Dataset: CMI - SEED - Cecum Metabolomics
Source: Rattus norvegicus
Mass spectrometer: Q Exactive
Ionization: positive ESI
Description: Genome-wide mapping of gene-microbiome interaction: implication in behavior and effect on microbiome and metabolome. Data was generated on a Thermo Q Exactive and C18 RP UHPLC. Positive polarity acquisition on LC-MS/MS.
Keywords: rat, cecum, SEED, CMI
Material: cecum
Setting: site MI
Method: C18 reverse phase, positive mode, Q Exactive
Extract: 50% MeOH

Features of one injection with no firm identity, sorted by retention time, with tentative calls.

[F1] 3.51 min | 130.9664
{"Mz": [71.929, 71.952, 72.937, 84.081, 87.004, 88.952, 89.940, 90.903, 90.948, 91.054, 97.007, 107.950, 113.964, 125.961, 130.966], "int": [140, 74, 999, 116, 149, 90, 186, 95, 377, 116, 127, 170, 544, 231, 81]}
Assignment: Likely inorganic or metal-containing ion.

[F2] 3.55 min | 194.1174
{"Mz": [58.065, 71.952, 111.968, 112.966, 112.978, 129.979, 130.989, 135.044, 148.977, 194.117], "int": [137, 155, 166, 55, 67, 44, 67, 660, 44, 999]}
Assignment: Ion C11H16NO2+, likely [M]+ of C11H16NO2; structure open.
Fragment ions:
m/z 194.117 precursor
m/z 135.044 C8H7O2+ (loss of C3H9N)
m/z 58.065 C3H8N+
Ranked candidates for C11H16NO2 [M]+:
0.48 (4-carboxyphenyl)methyl-trimethylazanium, C[N+](C)(C)Cc1ccc(C(=O)O)cc1
0.03 (3-carboxyphenyl)methyl-trimethylazanium, C[N+](C)(C)Cc1cccc(C(=O)O)c1
0.49 something else

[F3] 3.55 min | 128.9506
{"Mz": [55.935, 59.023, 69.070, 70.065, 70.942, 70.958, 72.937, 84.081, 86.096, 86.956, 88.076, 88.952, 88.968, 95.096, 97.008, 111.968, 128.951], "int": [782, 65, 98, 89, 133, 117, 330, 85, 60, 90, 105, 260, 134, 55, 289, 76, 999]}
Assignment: Likely inorganic or metal-containing ion.

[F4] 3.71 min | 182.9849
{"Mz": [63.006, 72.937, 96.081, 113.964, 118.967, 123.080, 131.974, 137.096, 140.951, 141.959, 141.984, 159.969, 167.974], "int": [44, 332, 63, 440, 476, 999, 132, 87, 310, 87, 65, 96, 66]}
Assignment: Likely inorganic or metal-containing ion.

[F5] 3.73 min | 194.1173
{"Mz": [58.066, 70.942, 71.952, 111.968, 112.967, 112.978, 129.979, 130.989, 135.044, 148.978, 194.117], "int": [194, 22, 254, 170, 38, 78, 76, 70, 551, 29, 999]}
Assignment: Ion C11H16NO2+, likely [M]+ of C11H16NO2; structure open.
Fragment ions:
m/z 194.117 precursor
m/z 135.044 C8H7O2+ (loss of C3H9N)
m/z 58.066 C3H8N+
Ranked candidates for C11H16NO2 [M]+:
0.48 (4-carboxyphenyl)methyl-trimethylazanium, C[N+](C)(C)Cc1ccc(C(=O)O)cc1
0.03 (3-carboxyphenyl)methyl-trimethylazanium, C[N+](C)(C)Cc1cccc(C(=O)O)c1
0.49 something else

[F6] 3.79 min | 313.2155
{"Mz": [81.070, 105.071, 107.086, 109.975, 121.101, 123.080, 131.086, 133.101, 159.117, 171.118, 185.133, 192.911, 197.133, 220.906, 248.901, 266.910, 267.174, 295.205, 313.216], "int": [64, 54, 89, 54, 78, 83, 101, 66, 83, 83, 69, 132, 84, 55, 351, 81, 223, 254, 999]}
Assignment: Ion C21H29O2+, likely [M+H]+ of C21H28O2; structure open. Likely class: Steroids and steroid derivatives.
Fragment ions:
m/z 313.216 precursor
m/z 295.205 C21H27O+ (loss of H2O)
m/z 267.174 C19H23O+ (loss of C2H6O)
m/z 197.133 C15H17+
m/z 171.118 C13H15+
m/z 159.117 C12H15+
m/z 133.101 C10H13+
m/z 131.086 C10H11+
m/z 123.080 C8H11O+
m/z 121.101 C9H13+
m/z 107.086 C8H11+
m/z 105.071 C8H9+
m/z 81.070 C6H9+
Ranked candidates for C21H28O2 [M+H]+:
0.13 dydrogesterone, CC(=O)C1CCC2C3C=CC4=CC(=O)CCC4(C)C3CCC12C
0.11 CCC1=CC2C3CCC(=O)C3(C)CCC2C2(C)CCC(=O)C=C12
0.07 C=C1CC2C3CCC(=O)C3(C)CCC2C2(C)CCC(=O)C(C)=C12
0.69 something else

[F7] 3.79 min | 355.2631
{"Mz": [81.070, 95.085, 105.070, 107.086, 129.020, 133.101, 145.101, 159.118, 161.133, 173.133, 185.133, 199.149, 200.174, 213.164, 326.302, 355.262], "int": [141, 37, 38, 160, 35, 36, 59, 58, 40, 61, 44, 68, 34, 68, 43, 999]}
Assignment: Tentative composition C24H35O2+.
Fragment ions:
m/z 355.262 precursor
m/z 213.164 C16H21+
m/z 199.149 C15H19+
m/z 185.133 C14H17+
m/z 173.133 C13H17+
m/z 145.101 C11H13+
m/z 133.101 C10H13+
m/z 107.086 C8H11+
m/z 105.070 C8H9+
m/z 95.085 C7H11+
m/z 81.070 C6H9+

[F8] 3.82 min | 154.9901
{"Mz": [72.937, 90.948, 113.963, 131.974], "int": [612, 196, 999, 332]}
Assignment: Likely inorganic or metal-containing ion.

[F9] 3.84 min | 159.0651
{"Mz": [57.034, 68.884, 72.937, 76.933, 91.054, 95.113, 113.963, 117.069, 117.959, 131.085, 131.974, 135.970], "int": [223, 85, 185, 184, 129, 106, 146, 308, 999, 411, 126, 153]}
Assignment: Tentative composition C7H11O4+. The call may need more than this one scan.

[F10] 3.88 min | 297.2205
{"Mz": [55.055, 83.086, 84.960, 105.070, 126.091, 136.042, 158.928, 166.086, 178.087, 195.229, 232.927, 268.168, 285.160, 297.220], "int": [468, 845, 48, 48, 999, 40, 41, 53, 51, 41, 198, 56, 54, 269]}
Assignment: Tentative composition C21H29O+. A better scan would help confirm this.
Fragment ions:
m/z 297.220 precursor
m/z 105.070 C8H9+
m/z 83.086 C6H11+
m/z 55.055 C4H7+
Ranked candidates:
0.21 7-Dehydropregnenolone, CC(=O)C1CCC2C3=CC=C4CC(O)CCC4(C)C3CCC12C as [M+H-H2O]+
0.15 CC(=O)C1CCC2C3=CC=C4C=CCCC4(C)C3CCC12C as [M+H]+
0.64 something else

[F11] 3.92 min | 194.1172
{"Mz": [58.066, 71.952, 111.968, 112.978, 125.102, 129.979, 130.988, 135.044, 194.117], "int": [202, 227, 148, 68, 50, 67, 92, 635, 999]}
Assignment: Ion C11H16NO2+, likely [M]+ of C11H16NO2; structure open.
Fragment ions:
m/z 194.117 precursor
m/z 135.044 C8H7O2+ (loss of C3H9N)
m/z 58.066 C3H8N+
Ranked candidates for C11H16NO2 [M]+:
0.48 (4-carboxyphenyl)methyl-trimethylazanium, C[N+](C)(C)Cc1ccc(C(=O)O)cc1
0.03 (3-carboxyphenyl)methyl-trimethylazanium, C[N+](C)(C)Cc1cccc(C(=O)O)c1
0.49 something else

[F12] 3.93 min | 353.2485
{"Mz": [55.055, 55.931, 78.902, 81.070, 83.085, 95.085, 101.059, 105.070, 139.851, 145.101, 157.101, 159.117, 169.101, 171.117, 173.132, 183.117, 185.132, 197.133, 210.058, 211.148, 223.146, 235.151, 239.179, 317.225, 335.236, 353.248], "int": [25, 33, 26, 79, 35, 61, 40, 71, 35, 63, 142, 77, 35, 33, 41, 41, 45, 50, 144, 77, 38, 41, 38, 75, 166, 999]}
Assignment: Tentative composition C24H33O2+.
Fragment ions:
m/z 353.248 precursor
m/z 335.236 C24H31O+ (loss of H2O)
m/z 317.225 C24H29+ (loss of 2 H2O)
m/z 239.179 C18H23+
m/z 211.148 C16H19+
m/z 197.133 C15H17+
m/z 185.132 C14H17+
m/z 183.117 C14H15+
m/z 173.132 C13H17+
m/z 171.117 C13H15+
m/z 169.101 C13H13+
m/z 159.117 C12H15+
m/z 157.101 C12H13+
m/z 145.101 C11H13+
m/z 105.070 C8H9+
m/z 101.059 C5H9O2+
m/z 95.085 C7H11+
m/z 83.085 C6H11+
m/z 81.070 C6H9+
m/z 55.055 C4H7+

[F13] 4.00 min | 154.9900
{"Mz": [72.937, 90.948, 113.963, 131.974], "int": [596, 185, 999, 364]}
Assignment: Likely inorganic or metal-containing ion.

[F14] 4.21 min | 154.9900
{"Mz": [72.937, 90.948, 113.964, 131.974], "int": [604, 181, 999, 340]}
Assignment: Likely inorganic or metal-containing ion.

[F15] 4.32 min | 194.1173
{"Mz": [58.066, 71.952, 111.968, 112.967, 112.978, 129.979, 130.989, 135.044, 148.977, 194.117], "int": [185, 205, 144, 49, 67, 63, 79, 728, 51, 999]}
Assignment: Ion C11H16NO2+, likely [M]+ of C11H16NO2; structure open.
Fragment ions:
m/z 194.117 precursor
m/z 135.044 C8H7O2+ (loss of C3H9N)
m/z 58.066 C3H8N+
Ranked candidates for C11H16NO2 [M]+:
0.48 (4-carboxyphenyl)methyl-trimethylazanium, C[N+](C)(C)Cc1ccc(C(=O)O)cc1
0.03 (3-carboxyphenyl)methyl-trimethylazanium, C[N+](C)(C)Cc1cccc(C(=O)O)c1
0.49 something else
